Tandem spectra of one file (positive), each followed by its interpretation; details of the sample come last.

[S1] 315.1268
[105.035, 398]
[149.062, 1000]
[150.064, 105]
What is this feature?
[M+H]+ of C18H18O5; probably Diethylene glycol dibenzoate, O=C(OCCOCCOC(=O)c1ccccc1)c1ccccc1 or a near isomer. tR 286 s.
Possible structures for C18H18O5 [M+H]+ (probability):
- 0.48 Diethylene glycol dibenzoate, O=C(OCCOCCOC(=O)c1ccccc1)c1ccccc1
- 0.52 other
Assigned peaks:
- m/z 105.035 C7H5O+
- m/z 149.062 C9H9O2+ loss of C9H10O3

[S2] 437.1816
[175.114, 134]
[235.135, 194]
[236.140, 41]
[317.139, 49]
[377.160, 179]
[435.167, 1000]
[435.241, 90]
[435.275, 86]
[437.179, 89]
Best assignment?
C20H30NaO9+; most likely C20H30O9 as [M+Na]+. No structure assigned. tR 287 s.

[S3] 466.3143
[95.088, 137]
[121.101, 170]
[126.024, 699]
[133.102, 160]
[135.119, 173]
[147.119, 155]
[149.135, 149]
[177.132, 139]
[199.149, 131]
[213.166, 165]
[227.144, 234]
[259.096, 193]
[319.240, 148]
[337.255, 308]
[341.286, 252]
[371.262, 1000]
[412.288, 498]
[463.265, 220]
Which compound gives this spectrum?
[M+H]+ of C26H43NO6; probably glycocholic acid, CC(CCC(=O)NCC(=O)O)C1CCC2C3C(O)CC4CC(O)CCC4(C)C3CC(O)C12C or a near isomer. Likely class: Steroids and steroid derivatives. tR 288 s.
Possible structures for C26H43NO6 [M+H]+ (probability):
- 0.07 CC(CCC(=O)NCC(=O)O)C1CCC2C3(O)CCC4CC(O)CCC4(C)C3CC(O)C12C
- 0.04 glycocholic acid, CC(CCC(=O)NCC(=O)O)C1CCC2C3C(O)CC4CC(O)CCC4(C)C3CC(O)C12C
- 0.03 glycohyocholic acid, CC(CCC(=O)NCC(=O)O)C1CCC2C3C(O)C(O)C4CC(O)CCC4(C)C3CCC12C
- 0.86 other
Assigned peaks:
- m/z 95.088 C7H11+
- m/z 121.101 C9H13+
- m/z 133.102 C10H13+
- m/z 135.119 C10H15+
- m/z 147.119 C11H15+
- m/z 149.135 C11H17+
- m/z 199.149 C15H19+
- m/z 213.166 C16H21+
- m/z 227.144 C16H19O+
- m/z 337.255 C24H33O+ loss of C2H11NO5
- m/z 341.286 C24H37O+ loss of C2H7NO5
- m/z 371.262 C24H35O3+ loss of C2H9NO3
- m/z 412.288 C26H38NO3+ loss of 3 H2O

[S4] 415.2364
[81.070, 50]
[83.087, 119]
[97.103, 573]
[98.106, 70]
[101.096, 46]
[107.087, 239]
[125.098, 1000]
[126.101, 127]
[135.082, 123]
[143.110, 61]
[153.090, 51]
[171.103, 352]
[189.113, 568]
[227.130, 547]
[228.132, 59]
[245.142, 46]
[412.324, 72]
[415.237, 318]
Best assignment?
Best ion formula, uncertain: C21H35O8+. tR 292 s.
Assigned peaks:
- m/z 81.070 C6H9+
- m/z 83.087 C6H11+
- m/z 97.103 C7H13+
- m/z 101.096 C6H13O+
- m/z 107.087 C8H11+
- m/z 125.098 C8H13O+
- m/z 135.082 C9H11O+
- m/z 153.090 C9H13O2+
- m/z 171.103 C9H15O3+
- m/z 189.113 C9H17O4+
- m/z 227.130 C12H19O4+ loss of C9H16O4
- m/z 245.142 C12H21O5+ loss of C9H14O3
- m/z 415.237 C21H35O8+ precursor

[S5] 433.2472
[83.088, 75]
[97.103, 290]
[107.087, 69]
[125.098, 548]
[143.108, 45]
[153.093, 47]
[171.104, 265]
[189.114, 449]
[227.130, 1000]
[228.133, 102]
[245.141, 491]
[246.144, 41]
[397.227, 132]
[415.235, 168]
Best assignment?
Probably not a sample metabolite as such: magnesium adduct ion, MgC18H39N3O5S+. tR 294 s.

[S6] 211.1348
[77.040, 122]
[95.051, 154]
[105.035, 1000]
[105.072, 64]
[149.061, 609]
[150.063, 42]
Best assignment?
Best ion formula, uncertain: C12H19O3+. A better scan would help confirm this. tR 296 s.
Assigned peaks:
- m/z 77.040 C6H5+ loss of C6H14O3
- m/z 95.051 C6H7O+ loss of C6H12O2
- m/z 105.035 C7H5O+ loss of C5H14O2
- m/z 149.061 C9H9O2+ loss of C3H10O

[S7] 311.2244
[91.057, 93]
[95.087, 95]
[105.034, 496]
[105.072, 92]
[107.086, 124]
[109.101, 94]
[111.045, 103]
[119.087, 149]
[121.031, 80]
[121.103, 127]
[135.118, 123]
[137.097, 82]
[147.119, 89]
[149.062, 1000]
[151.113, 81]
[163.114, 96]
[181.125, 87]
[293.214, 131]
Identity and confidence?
Best ion formula, uncertain: C18H31O4+. tR 297 s.
Assigned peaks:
- m/z 95.087 C7H11+
- m/z 105.034 C7H5O+
- m/z 107.086 C8H11+
- m/z 109.101 C8H13+
- m/z 111.045 C6H7O2+
- m/z 119.087 C9H11+ loss of C9H20O4
- m/z 121.103 C9H13+ loss of C9H18O4
- m/z 135.118 C10H15+ loss of C8H16O4
- m/z 137.097 C9H13O+ loss of C9H18O3
- m/z 147.119 C11H15+ loss of C7H16O4
- m/z 149.062 C9H9O2+ loss of C9H22O2
- m/z 151.113 C10H15O+ loss of C8H16O3
- m/z 163.114 C11H15O+ loss of C7H16O3
- m/z 293.214 C18H29O3+ loss of H2O

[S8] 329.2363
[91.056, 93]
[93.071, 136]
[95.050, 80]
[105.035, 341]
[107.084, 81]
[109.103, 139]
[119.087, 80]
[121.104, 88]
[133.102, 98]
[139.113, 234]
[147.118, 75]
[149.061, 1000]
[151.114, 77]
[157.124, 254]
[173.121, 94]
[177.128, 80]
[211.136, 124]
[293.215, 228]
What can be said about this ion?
A weak lead: FA 18:2;O3, C18H32O5, [M+H]+. tR 301 s.
Assigned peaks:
- m/z 91.056 C7H7+
- m/z 93.071 C7H9+
- m/z 95.050 C6H7O+
- m/z 105.035 C7H5O+
- m/z 109.103 C8H13+
- m/z 119.087 C9H11+
- m/z 133.102 C10H13+ loss of C8H20O5
- m/z 139.113 C9H15O+ loss of C9H18O4
- m/z 147.118 C11H15+ loss of C7H18O5
- m/z 149.061 C9H9O2+ loss of C9H24O3
- m/z 151.114 C10H15O+ loss of C8H18O4
- m/z 157.124 C9H17O2+ loss of C9H16O3
- m/z 177.128 C12H17O+ loss of C6H16O4
- m/z 293.215 C18H29O3+ loss of 2 H2O

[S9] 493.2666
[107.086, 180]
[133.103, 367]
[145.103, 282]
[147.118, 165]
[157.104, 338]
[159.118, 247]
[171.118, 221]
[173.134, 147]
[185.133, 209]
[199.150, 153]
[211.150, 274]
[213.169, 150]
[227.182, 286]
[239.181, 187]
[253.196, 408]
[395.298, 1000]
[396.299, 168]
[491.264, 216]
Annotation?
Low-mass fragments fit 173.134 C13H17+, 171.118 C13H15+, 159.118 C12H15+, 145.103 C11H13+, 107.086 C8H11+. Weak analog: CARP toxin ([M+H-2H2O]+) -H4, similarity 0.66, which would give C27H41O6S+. tR 302 s.

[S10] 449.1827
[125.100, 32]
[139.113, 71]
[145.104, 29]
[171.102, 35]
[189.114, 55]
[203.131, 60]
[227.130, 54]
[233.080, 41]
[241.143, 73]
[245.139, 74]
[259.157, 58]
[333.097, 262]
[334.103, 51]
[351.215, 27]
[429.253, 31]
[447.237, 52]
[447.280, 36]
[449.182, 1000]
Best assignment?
Best ion formula, uncertain: C21H30NaO9+. A better scan would help confirm this. tR 304 s.
Assigned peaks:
- m/z 139.113 C9H15O+
- m/z 171.102 C9H15O3+
- m/z 189.114 C9H17O4+
- m/z 203.131 C10H19O4+
- m/z 227.130 C12H19O4+
- m/z 259.157 C13H23O5+ loss of C8H7NaO4
- m/z 333.097 C15H18NaO7+ loss of C6H12O2
- m/z 449.182 C21H30NaO9+ precursor

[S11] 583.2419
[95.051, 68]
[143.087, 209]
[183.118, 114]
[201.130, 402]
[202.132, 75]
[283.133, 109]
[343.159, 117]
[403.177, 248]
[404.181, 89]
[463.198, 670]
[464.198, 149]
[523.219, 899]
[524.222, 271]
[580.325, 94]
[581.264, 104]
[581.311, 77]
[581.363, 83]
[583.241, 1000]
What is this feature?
Best ion formula, uncertain: C26H40NaO13+. A better scan would help confirm this. tR 306 s.
Assigned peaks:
- m/z 95.051 C6H7O+
- m/z 143.087 C11H11+
- m/z 183.118 C14H15+
- m/z 201.130 C14H17O+
- m/z 403.177 C20H28NaO7+ loss of C6H12O6
- m/z 523.219 C24H36NaO11+ loss of C2H4O2
- m/z 583.241 C26H40NaO13+ precursor

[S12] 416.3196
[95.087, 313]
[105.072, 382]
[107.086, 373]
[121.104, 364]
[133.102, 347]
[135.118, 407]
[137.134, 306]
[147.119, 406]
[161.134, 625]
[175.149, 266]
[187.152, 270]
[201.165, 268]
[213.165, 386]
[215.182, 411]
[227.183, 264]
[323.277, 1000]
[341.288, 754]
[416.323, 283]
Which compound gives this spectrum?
[M+H-H2O]+ of C26H43NO4; probably Glycolithocholic acid, CC(CCC(=O)NCC(=O)O)C1CCC2C3CCC4CC(O)CCC4(C)C3CCC12C or a near isomer. Likely class: Steroids and steroid derivatives. tR 310 s.
Possible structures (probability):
- 0.31 Glycolithocholic acid, CC(CCC(=O)NCC(=O)O)C1CCC2C3CCC4CC(O)CCC4(C)C3CCC12C as [M+H-H2O]+
- 0.03 CC(CCC(=O)NCC(=O)O)C1CCC2C3CCC4CC=CCC4(C)C3CCC12C as [M+H]+ (in silico)
- 0.66 other
Assigned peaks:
- m/z 95.087 C7H11+
- m/z 105.072 C8H9+
- m/z 107.086 C8H11+
- m/z 133.102 C10H13+
- m/z 135.118 C10H15+
- m/z 137.134 C10H17+
- m/z 147.119 C11H15+
- m/z 161.134 C12H17+
- m/z 175.149 C13H19+
- m/z 201.165 C15H21+
- m/z 213.165 C16H21+
- m/z 215.182 C16H23+
- m/z 323.277 C24H35+ loss of C2H7NO3
- m/z 341.288 C24H37O+ loss of C2H5NO2
- m/z 416.323 C26H42NO3+ precursor

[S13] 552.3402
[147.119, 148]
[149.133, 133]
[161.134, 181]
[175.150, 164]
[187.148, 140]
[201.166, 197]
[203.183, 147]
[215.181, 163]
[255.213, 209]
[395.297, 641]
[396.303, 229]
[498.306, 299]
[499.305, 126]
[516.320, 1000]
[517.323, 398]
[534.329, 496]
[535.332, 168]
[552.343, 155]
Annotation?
Best ion formula, uncertain: C30H50NO6S+. Likely class: Steroids and steroid derivatives. tR 313 s.
Assigned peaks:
- m/z 147.119 C11H15+
- m/z 149.133 C11H17+
- m/z 161.134 C12H17+
- m/z 175.150 C13H19+
- m/z 187.148 C14H19+
- m/z 201.166 C15H21+
- m/z 203.183 C12H27S+
- m/z 215.181 C16H23+
- m/z 255.213 C19H27+
- m/z 498.306 C30H44NO3S+ loss of 3 H2O
- m/z 516.320 C30H46NO4S+ loss of 2 H2O
- m/z 534.329 C30H48NO5S+ loss of H2O
- m/z 552.343 C30H50NO6S+ precursor

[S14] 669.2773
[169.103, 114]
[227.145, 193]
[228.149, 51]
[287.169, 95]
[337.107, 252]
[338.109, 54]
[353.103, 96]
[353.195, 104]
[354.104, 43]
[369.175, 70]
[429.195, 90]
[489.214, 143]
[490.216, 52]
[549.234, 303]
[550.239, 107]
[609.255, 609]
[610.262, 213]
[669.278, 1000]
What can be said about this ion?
Best ion formula, uncertain: C30H46NaO15+. tR 317 s.
Assigned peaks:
- m/z 169.103 C13H13+
- m/z 227.145 C16H19O+
- m/z 287.169 C18H23O3+
- m/z 369.175 C15H29O10+
- m/z 429.195 C17H33O12+
- m/z 489.214 C24H34NaO9+ loss of C6H12O6
- m/z 609.255 C28H42NaO13+ loss of C2H4O2
- m/z 669.278 C30H46NaO15+ precursor

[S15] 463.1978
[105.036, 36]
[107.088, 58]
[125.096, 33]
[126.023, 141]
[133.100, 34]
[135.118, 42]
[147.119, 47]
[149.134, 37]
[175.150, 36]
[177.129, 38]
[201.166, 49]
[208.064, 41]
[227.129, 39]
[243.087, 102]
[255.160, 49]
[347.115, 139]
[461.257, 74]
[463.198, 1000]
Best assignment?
Best ion formula, uncertain: C22H32NaO9+. A better scan would help confirm this. tR 323 s.
Assigned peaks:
- m/z 125.096 C8H13O+
- m/z 135.118 C10H15+
- m/z 147.119 C11H15+
- m/z 149.134 C11H17+
- m/z 175.150 C13H19+
- m/z 177.129 C12H17O+
- m/z 201.166 C15H21+
- m/z 347.115 C16H20NaO7+ loss of C6H12O2
- m/z 463.198 C22H32NaO9+ precursor

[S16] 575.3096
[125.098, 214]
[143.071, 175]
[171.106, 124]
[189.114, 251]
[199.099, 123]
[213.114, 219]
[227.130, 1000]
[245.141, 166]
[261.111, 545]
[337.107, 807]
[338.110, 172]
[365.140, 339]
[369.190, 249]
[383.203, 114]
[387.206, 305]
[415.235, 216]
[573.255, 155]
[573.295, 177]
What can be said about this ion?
Best ion formula, uncertain: C28H47O12+. tR 328 s.
Assigned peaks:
- m/z 125.098 C8H13O+
- m/z 143.071 C7H11O3+
- m/z 189.114 C9H17O4+
- m/z 199.099 C10H15O4+
- m/z 213.114 C11H17O4+
- m/z 227.130 C12H19O4+
- m/z 245.141 C12H21O5+
- m/z 369.190 C19H29O7+
- m/z 387.206 C19H31O8+ loss of C9H16O4
- m/z 415.235 C21H35O8+ loss of C7H12O4

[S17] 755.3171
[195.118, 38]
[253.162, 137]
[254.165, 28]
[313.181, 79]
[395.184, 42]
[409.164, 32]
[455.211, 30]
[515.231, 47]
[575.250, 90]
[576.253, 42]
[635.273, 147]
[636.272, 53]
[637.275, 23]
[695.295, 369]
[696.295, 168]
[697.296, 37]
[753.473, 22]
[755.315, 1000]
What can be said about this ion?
Best ion formula, uncertain: C34H52NaO17+. tR 331 s.
Assigned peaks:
- m/z 195.118 C15H15+
- m/z 253.162 C18H21O+
- m/z 575.250 C28H40NaO11+ loss of C6H12O6
- m/z 755.315 C34H52NaO17+ precursor

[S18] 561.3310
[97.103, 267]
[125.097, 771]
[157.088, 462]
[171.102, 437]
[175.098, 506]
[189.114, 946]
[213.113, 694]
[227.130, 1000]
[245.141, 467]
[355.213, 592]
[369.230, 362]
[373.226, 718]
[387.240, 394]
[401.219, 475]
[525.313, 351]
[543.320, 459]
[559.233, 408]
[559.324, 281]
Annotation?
Best ion formula, uncertain: C28H49O11+. tR 331 s.
Assigned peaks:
- m/z 97.103 C7H13+
- m/z 125.097 C8H13O+
- m/z 157.088 C8H13O3+
- m/z 171.102 C9H15O3+
- m/z 175.098 C8H15O4+
- m/z 189.114 C9H17O4+
- m/z 213.113 C11H17O4+
- m/z 227.130 C12H19O4+
- m/z 245.141 C12H21O5+
- m/z 355.213 C19H31O6+
- m/z 369.230 C20H33O6+ loss of C8H16O5
- m/z 373.226 C19H33O7+ loss of C9H16O4
- m/z 387.240 C20H35O7+ loss of C8H14O4
- m/z 401.219 C20H33O8+ loss of C8H16O3
- m/z 525.313 C28H45O9+ loss of 2 H2O
- m/z 543.320 C28H47O10+ loss of H2O

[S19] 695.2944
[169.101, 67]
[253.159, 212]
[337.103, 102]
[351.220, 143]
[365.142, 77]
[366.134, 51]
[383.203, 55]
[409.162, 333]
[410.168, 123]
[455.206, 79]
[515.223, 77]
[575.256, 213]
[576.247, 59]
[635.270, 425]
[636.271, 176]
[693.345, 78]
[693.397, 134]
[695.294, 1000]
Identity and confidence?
C32H48NaO15+; most likely C32H48O15 as [M+Na]+. No structure assigned. A better scan would help confirm this. tR 332 s.
Assigned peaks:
- m/z 383.203 C18H32NaO7+
- m/z 409.162 C22H26NaO6+
- m/z 455.206 C24H32NaO7+
- m/z 575.256 C30H39O11+ loss of C2H9NaO4
- m/z 635.270 C30H44NaO13+ loss of C2H4O2
- m/z 695.294 C32H48NaO15+ precursor

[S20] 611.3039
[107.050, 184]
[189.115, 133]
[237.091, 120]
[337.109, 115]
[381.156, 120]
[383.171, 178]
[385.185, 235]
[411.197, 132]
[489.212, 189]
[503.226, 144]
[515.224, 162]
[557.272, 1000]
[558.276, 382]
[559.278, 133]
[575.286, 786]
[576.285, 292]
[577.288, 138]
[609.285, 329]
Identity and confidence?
Best ion formula, uncertain: C29H48NaO12+. tR 333 s.
Assigned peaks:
- m/z 107.050 C7H7O+
- m/z 189.115 C9H17O4+
- m/z 337.109 C11H22NaO10+

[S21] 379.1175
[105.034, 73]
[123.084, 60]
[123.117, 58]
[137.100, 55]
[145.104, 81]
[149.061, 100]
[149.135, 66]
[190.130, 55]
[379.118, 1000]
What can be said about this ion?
Best ion formula, uncertain: C20H20NaO6+. A better scan would help confirm this. tR 336 s.

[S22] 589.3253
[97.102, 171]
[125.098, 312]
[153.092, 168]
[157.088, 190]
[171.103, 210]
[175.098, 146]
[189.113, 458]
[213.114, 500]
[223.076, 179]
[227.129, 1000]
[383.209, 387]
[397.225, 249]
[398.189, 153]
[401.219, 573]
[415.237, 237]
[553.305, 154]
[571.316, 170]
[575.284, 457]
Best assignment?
Best ion formula, uncertain: C29H49O12+. tR 339 s.
Assigned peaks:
- m/z 97.102 C7H13+
- m/z 125.098 C8H13O+
- m/z 153.092 C9H13O2+
- m/z 157.088 C8H13O3+
- m/z 171.103 C9H15O3+
- m/z 175.098 C8H15O4+
- m/z 189.113 C9H17O4+
- m/z 213.114 C11H17O4+
- m/z 223.076 C15H11O2+
- m/z 227.129 C12H19O4+
- m/z 383.209 C20H31O7+
- m/z 397.225 C21H33O7+ loss of C8H16O5
- m/z 401.219 C20H33O8+ loss of C9H16O4
- m/z 415.237 C21H35O8+ loss of C8H14O4
- m/z 553.305 C29H45O10+ loss of 2 H2O
- m/z 571.316 C29H47O11+ loss of H2O

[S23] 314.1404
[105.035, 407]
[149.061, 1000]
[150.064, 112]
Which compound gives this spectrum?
Best ion formula, uncertain: C18H20NO4+. A better scan would help confirm this. tR 340 s.
Assigned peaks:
- m/z 105.035 C7H5O+
- m/z 149.061 C9H9O2+ loss of C9H11NO2

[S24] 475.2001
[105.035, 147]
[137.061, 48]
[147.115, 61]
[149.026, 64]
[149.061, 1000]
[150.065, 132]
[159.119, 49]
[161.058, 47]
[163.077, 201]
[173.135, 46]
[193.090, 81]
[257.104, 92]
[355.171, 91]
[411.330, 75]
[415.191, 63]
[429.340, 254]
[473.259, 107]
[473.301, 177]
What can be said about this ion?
Best ion formula, uncertain: C25H31O9+. tR 342 s.
Possible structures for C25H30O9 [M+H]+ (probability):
- 0.49 O=C(OCCOCCOCCOCCOCCOC(=O)c1ccccc1)C(=O)c1ccccc1
- 0.51 other
Assigned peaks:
- m/z 105.035 C7H5O+
- m/z 137.061 C8H9O2+
- m/z 149.026 C8H5O3+
- m/z 149.061 C9H9O2+
- m/z 159.119 C12H15+
- m/z 163.077 C10H11O2+
- m/z 173.135 C13H17+
- m/z 257.104 C12H17O6+

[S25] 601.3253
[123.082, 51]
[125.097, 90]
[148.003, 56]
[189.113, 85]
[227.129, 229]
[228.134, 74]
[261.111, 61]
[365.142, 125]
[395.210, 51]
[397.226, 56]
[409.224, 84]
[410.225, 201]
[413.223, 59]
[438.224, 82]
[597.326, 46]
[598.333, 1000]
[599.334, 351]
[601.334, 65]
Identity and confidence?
The ion is C30H49O12+. A better scan would help confirm this. Much of the strong signal is not assigned to this ion. tR 343 s.

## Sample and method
Source: Homo sapiens
Instrument: maXis
Preparation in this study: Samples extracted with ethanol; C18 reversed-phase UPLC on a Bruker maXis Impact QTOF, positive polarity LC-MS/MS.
Material: feces
Method: C18 RP-UPLC maXis Impact positive mode
Clinical group: healthy late preterm infant
Repository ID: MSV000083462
